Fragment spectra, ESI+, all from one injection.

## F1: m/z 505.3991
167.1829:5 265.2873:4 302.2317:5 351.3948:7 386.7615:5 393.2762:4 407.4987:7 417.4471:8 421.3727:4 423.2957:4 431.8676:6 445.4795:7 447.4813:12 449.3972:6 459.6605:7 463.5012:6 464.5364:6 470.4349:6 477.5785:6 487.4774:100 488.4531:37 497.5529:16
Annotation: Ion formula probably C30H53N2O4+. A better scan would help confirm this. RT 2613 s.

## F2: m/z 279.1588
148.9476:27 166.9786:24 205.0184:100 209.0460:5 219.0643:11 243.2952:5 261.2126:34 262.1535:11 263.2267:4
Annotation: Composition C16H23O4+; not identified further. A better scan would help confirm this. Much of the strong signal is not assigned to this ion. RT 2619 s.

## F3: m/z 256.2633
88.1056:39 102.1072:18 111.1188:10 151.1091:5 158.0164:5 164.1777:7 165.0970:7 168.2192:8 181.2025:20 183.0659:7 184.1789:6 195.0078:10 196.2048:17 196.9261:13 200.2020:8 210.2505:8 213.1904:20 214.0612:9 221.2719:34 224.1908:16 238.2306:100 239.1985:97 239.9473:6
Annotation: Ion formula probably C16H34NO+. Much of the strong signal is not assigned to this ion. RT 2622 s.

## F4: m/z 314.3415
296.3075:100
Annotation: Ion formula probably C20H44NO+. Confidence 0.71. RT 2624 s.

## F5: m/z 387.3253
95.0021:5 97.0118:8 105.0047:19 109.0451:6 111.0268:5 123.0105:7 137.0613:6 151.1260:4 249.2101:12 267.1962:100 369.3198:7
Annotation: Composition C26H43O2+; not identified further. A better scan would help confirm this. Much of the strong signal is not assigned to this ion. RT 2625 s.

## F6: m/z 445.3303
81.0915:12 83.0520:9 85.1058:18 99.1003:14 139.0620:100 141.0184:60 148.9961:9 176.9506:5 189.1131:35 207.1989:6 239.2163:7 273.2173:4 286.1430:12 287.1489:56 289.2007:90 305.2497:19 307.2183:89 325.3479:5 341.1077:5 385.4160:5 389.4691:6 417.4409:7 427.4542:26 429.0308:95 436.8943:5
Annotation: Ion formula probably C28H45O4+. A better scan would help confirm this. Much of the strong signal is not assigned to this ion. RT 2626 s.

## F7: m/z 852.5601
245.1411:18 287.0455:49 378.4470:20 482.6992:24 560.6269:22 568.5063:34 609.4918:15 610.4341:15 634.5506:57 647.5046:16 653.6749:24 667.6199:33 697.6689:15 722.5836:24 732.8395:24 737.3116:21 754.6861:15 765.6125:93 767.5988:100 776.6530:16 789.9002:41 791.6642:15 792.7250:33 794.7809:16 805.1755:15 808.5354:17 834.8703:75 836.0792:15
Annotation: Ion formula probably C43H83NO13P+. This ion alone may not settle the call. Much of the strong signal is not assigned to this ion. RT 2637 s.

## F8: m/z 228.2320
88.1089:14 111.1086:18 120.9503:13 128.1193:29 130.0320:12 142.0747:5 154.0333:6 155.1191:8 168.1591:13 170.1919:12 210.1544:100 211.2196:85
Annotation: Ion formula probably C14H30NO+. Much of the strong signal is not assigned to this ion. RT 2642 s.

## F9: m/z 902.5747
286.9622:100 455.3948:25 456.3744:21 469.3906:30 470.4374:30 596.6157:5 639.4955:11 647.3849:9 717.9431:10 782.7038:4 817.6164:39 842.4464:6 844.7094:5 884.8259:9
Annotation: Ion formula probably C47H85NO13P+. Class: Glycerophospholipids. This ion alone may not settle the call. Confidence 0.84. RT 2650 s.
Annotated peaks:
- m/z 470.4374 C32H56NO+

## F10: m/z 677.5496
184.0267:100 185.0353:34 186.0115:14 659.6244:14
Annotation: Reads as inorganic or metal-containing ion. A better scan would help confirm this. Confidence 0.78. RT 2661 s.

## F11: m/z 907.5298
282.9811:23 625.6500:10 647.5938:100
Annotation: Composition C47H81NaO13P+; not identified further. A better scan would help confirm this. RT 2670 s.

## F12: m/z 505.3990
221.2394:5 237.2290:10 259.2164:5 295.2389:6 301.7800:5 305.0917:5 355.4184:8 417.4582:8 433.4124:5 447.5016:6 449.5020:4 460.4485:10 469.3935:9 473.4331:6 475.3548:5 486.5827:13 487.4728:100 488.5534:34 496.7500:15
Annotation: Ion formula probably C30H53N2O4+. A better scan would help confirm this. RT 2672 s.

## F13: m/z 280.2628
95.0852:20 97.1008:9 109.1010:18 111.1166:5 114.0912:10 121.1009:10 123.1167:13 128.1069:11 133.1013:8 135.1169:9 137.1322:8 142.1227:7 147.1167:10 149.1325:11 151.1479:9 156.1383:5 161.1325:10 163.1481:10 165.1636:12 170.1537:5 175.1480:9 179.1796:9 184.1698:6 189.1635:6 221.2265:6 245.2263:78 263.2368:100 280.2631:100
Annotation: Tentatively the lipid FA 18:2 amide (C18H33NO, [M+H]+). Confidence 0.70. RT 2683 s.
Annotated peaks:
- m/z 280.2631 C18H34NO+ (precursor)
- m/z 263.2368 C18H31O+ loss of NH3
- m/z 245.2263 C18H29+ loss of H2O + NH3
- m/z 221.2265 C16H29+ loss of C2H5NO
- m/z 184.1698 C11H22NO+ loss of C7H12
- m/z 179.1796 C13H23+
- m/z 170.1537 C10H20NO+
- m/z 165.1636 C12H21+
- m/z 163.1481 C12H19+
- m/z 156.1383 C9H18NO+
- m/z 151.1479 C11H19+
- m/z 149.1325 C11H17+
- m/z 147.1167 C11H15+
- m/z 142.1227 C8H16NO+
- m/z 137.1322 C10H17+
- m/z 135.1169 C10H15+
- m/z 133.1013 C10H13+
- m/z 128.1069 C7H14NO+
- m/z 123.1167 C9H15+
- m/z 121.1009 C9H13+
- m/z 114.0912 C6H12NO+
- m/z 111.1166 C8H15+
- m/z 109.1010 C8H13+
- m/z 97.1008 C7H13+
- m/z 95.0852 C7H11+

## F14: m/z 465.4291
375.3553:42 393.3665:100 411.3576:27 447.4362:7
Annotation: Ion formula probably C30H57O3+. This ion alone may not settle the call. Much of the strong signal is not assigned to this ion. RT 2685 s.

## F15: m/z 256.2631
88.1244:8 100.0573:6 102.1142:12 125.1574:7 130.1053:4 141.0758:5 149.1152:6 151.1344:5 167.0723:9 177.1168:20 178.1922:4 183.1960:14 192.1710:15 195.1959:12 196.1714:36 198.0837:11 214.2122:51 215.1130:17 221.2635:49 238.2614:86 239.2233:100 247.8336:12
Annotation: Ion formula probably C16H34NO+. Much of the strong signal is not assigned to this ion. RT 2688 s.

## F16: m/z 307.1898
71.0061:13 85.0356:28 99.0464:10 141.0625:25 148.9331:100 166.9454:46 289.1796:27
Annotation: Composition C18H27O4+; not identified further. A better scan would help confirm this. Much of the strong signal is not assigned to this ion. RT 2690 s.

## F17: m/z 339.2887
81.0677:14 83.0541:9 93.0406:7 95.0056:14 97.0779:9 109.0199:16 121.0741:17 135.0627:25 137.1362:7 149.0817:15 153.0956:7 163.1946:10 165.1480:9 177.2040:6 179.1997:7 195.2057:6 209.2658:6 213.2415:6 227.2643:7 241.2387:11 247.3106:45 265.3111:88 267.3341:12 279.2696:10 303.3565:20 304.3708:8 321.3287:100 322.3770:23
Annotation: Composition C21H39O3+; not identified further. A better scan would help confirm this. Much of the strong signal is not assigned to this ion. RT 2699 s.

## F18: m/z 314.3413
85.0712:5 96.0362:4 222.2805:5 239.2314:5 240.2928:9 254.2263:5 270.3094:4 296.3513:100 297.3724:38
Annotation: Ion formula probably C20H44NO+. Much of the strong signal is not assigned to this ion. RT 2700 s.

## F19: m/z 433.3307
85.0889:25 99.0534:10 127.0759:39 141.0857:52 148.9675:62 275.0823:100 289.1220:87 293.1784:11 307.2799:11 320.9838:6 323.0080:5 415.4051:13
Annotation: Ion formula probably C27H45O4+. Much of the strong signal is not assigned to this ion. RT 2706 s.

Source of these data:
Species: Homo sapiens
Instrument: LTQ Orbitrap Velos
Study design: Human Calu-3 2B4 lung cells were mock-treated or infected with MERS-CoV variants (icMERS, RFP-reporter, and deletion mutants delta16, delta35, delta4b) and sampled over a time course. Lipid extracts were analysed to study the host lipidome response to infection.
Material: Calu-3 2B4 cells
Time: 12 hours
Method: lipidomics, positive mode
Treatment: MERS-CoV delta35 mutant infection
Project: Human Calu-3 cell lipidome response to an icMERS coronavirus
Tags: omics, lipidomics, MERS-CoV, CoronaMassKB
